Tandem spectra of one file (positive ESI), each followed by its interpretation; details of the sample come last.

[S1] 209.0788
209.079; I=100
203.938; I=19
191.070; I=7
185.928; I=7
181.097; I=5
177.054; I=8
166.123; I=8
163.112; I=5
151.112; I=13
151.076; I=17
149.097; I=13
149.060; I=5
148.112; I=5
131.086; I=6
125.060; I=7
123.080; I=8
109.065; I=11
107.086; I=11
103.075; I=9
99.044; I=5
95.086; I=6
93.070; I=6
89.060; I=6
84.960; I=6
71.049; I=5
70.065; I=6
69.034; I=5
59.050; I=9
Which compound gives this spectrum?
Low-mass fragments fit 125.060 C7H9O2+, 123.080 C8H11O+, 109.065 C7H9O+, 107.086 C8H11+, 103.075 C5H11O2+, 99.044 C5H7O2+, 95.086 C7H11+, 93.070 C7H9+, 89.060 C4H9O2+, 71.049 C4H7O+, 70.065 C4H8N+, 69.034 C4H5O+, 59.050 C3H7O+. Possible markers: 89.060 (polyethylene glycol unit), 70.065 (proline immonium). Elutes at 62 s.

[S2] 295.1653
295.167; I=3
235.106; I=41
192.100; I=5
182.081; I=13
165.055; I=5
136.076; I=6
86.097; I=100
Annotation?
Tentatively H-Leu-Tyr-OH, CC(C)CC(N)C(=O)NC(Cc1ccc(O)cc1)C(=O)O or a related isomer (C15H22N2O4, [M+H]+). Likely class: Carboxylic acids and derivatives. (p = 0.63). Elutes at 63 s.
Annotated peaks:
86.097: C5H12N+
136.076: C8H10NO+
165.055: C9H9O3+
182.081: C9H12NO3+
295.167: C15H23N2O4+ precursor
Candidates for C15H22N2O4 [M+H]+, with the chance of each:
H-Leu-Tyr-OH, CC(C)CC(N)C(=O)NC(Cc1ccc(O)cc1)C(=O)O 0.63
Ile-Tyr, CCC(C)C(N)C(=O)NC(Cc1ccc(O)cc1)C(=O)O 0.11
something else 0.26

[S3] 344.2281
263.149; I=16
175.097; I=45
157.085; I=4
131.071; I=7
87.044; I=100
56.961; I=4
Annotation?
[M+NH4]+ of C14H30O8; best candidate, uncertain: heptaethylene glycol, OCCOCCOCCOCCOCCOCCOCCO. (p = 0.67). Elutes at 66 s.
Annotated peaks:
87.044: C4H7O2+
131.071: C6H11O3+
157.085: C8H13O3+
175.097: C8H15O4+
263.149: C12H23O6+ loss of C2H11NO2
Candidates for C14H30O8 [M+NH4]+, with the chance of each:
heptaethylene glycol, OCCOCCOCCOCCOCCOCCOCCO 0.67
something else 0.33

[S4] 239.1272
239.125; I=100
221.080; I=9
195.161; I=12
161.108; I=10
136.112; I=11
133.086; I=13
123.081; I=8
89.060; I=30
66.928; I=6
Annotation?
Low-mass fragments fit 136.112 C9H14N+, 133.086 C6H13O3+, 123.081 C8H11O+, 89.060 C4H9O2+. Possible markers: 133.086 (polyethylene glycol unit), 89.060 (polyethylene glycol unit). Elutes at 68 s.

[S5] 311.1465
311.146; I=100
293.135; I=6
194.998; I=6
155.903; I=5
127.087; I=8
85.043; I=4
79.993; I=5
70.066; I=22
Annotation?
Low-mass fragments fit 127.087 C6H11N2O+, 70.066 C4H8N+. Possible markers: 70.066 (proline immonium). Tentative formulas, best first: C12H19N6O4+, score 0.28. Elutes at 77 s.

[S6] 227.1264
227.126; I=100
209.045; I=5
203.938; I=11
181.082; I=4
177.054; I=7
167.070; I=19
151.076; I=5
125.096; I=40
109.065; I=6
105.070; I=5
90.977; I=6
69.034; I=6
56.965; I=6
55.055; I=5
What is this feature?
Low-mass fragments fit 125.096 C8H13O+, 109.065 C7H9O+, 105.070 C8H9+, 69.034 C4H5O+, 55.055 C4H7+. Elutes at 84 s.

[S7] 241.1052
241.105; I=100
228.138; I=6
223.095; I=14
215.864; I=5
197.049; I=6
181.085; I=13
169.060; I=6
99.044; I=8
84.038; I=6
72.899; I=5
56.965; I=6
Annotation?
Tentative composition C10H18NaO5+. A better scan would help confirm this. Elutes at 86 s.

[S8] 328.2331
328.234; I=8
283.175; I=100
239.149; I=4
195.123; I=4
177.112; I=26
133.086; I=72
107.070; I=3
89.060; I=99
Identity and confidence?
[M+NH4]+ of C14H30O7; best candidate, uncertain: CCOCCOCCOCCOCCOCCOCCO. Likely class: Organooxygen compounds. (p = 0.63). Elutes at 88 s.
Annotated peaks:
89.060: C4H9O2+
133.086: C6H13O3+
177.112: C8H17O4+
239.149: C10H23O6+ loss of C4H11NO
283.175: C12H27O7+ loss of C2H7N
328.234: C14H34NO7+ precursor
Candidates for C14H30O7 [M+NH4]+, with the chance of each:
CCOCCOCCOCCOCCOCCOCCO 0.63
something else 0.37

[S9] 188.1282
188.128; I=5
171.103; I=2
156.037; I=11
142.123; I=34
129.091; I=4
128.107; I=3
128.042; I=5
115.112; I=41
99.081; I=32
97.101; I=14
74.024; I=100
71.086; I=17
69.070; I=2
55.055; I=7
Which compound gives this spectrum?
[M+H]+ of C9H17NO3; best candidate, uncertain: 2-amino-4-oxononanoic acid, CCCCCC(=O)CC(N)C(=O)O. (p = 0.69). Elutes at 88 s.
Annotated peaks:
55.055: C4H7+
71.086: C5H11+
74.024: C2H4NO2+
97.101: C7H13+ loss of C2H5NO3
99.081: C6H11O+ loss of C3H7NO2
115.112: C7H15O+ loss of C2H3NO2
129.091: C7H13O2+ loss of C2H5NO
142.123: C8H16NO+ loss of CH2O2
188.128: C9H18NO3+ precursor
Candidates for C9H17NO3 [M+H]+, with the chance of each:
2-amino-4-oxononanoic acid, CCCCCC(=O)CC(N)C(=O)O 0.69
something else 0.31

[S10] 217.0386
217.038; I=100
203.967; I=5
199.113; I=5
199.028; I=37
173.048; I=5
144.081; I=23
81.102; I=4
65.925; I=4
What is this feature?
Precursor loses H2O to 199.028, CO2 to 173.048. Elutes at 93 s.

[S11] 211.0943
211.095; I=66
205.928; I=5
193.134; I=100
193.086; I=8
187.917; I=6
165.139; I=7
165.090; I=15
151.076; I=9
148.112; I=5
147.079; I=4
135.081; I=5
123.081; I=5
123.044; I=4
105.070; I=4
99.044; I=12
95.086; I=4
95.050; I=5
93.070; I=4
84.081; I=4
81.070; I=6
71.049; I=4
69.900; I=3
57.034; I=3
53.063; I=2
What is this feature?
Tentative composition C9H16NaO4+. A better scan would help confirm this. Elutes at 95 s.

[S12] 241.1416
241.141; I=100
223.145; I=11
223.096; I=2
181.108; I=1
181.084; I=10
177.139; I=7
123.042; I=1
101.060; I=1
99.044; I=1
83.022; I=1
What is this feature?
Low-mass fragments fit 101.060 C5H9O2+, 99.044 C5H7O2+. Elutes at 99 s.

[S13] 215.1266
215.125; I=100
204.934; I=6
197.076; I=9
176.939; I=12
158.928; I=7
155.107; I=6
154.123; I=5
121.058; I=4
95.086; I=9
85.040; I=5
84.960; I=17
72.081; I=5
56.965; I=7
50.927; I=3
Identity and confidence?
Reads as inorganic or metal-containing ion. A better scan would help confirm this. (p = 0.78). Elutes at 105 s.

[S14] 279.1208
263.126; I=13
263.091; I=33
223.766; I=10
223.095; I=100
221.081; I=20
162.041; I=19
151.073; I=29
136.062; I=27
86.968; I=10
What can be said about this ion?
Low-mass fragments fit 162.041 C6H4N5O+, 136.062 C5H6N5+. Possible markers: 136.062 (protonated adenine). Elutes at 107 s.

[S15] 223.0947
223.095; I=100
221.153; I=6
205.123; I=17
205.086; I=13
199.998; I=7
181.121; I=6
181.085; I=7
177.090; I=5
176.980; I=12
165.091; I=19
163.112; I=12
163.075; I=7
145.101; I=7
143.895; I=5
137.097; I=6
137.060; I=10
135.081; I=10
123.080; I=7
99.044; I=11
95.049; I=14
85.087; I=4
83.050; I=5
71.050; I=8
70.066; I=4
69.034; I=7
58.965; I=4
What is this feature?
Precursor loses C2H2O to 181.085, CH2O2 to 177.090. Low-mass fragments fit 163.112 C11H15O+, 137.097 C9H13O+, 123.080 C8H11O+, 99.044 C5H7O2+, 95.049 C6H7O+, 83.050 C5H7O+, 71.050 C4H7O+, 70.066 C4H8N+, 69.034 C4H5O+. Possible markers: 70.066 (proline immonium). Elutes at 114 s.

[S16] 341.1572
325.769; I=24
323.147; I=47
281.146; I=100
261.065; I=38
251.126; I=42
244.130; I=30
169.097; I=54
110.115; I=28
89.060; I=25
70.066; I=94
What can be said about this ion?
Precursor loses H2O to 323.147. Low-mass fragments fit 169.097 C8H13N2O2+, 89.060 C4H9O2+, 70.066 C4H8N+. Possible markers: 89.060 (polyethylene glycol unit), 70.066 (proline immonium). Elutes at 115 s.

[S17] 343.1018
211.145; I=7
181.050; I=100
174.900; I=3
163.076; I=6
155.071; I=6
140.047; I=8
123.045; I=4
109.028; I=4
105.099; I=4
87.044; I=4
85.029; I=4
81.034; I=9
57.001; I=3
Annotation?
Tentatively COc1cc(C(=O)OCC2OC(O)C(O)C(O)C2O)cc(OC)c1O or a related isomer (C15H20O10, [M+H-H2O]+). Likely class: Tannins. (p = 0.57). Elutes at 116 s.
Annotated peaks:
81.034: C5H5O+
85.029: C4H5O2+
109.028: C6H5O2+
155.071: C8H11O3+
163.076: C10H11O2+
181.050: C9H9O4+
Candidates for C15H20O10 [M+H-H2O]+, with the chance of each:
COc1cc(C(=O)OCC2OC(O)C(O)C(O)C2O)cc(OC)c1O 0.57
Benzoic acid + 1O, 2MeO, O-Hex, COc1cc(C(=O)OC2OC(CO)C(O)C(O)C2O)cc(OC)c1O 0.05
something else 0.38

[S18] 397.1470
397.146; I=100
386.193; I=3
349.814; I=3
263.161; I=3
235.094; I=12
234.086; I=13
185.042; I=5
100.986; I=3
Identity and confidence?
Tentatively Dihydrosyringin, COc1cc(CCCO)cc(OC)c1OC1OC(CO)C(O)C(O)C1O or a related isomer (C17H26O9, [M+Na]+). Likely class: Organooxygen compounds. (p = 0.51). Elutes at 117 s.
Annotated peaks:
100.986: C3HO4+
185.042: C6H10NaO5+
234.086: C11H15NaO4+•
235.094: C11H16NaO4+
397.146: C17H26NaO9+ precursor
Candidates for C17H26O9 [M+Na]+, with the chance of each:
Dihydrosyringin, COc1cc(CCCO)cc(OC)c1OC1OC(CO)C(O)C(O)C1O 0.51
something else 0.49

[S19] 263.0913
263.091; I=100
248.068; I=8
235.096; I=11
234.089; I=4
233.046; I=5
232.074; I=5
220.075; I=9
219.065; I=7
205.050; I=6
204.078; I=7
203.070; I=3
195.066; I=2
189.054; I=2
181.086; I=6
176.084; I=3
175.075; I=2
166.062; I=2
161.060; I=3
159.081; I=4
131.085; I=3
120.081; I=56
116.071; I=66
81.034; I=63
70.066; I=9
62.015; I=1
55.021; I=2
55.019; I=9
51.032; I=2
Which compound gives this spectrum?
Precursor loses CO to 235.096. Low-mass fragments fit 120.081 C8H10N+, 116.071 C5H10NO2+, 81.034 C5H5O+, 70.066 C4H8N+. Possible markers: 120.081 (phenylalanine immonium). Elutes at 122 s.

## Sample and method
Species: Homo sapiens
Acquired on: Q Exactive
Sample metadata: extract: methanol-water (4:1); method: C18 reverse phase, positive ESI, Q Exactive; material: saliva swab; treatment: bacteriophage therapy with antibiotics; time: day 14; clinical group: Staphylococcus aureus device infection
Data set: Bacteriophage
Tags: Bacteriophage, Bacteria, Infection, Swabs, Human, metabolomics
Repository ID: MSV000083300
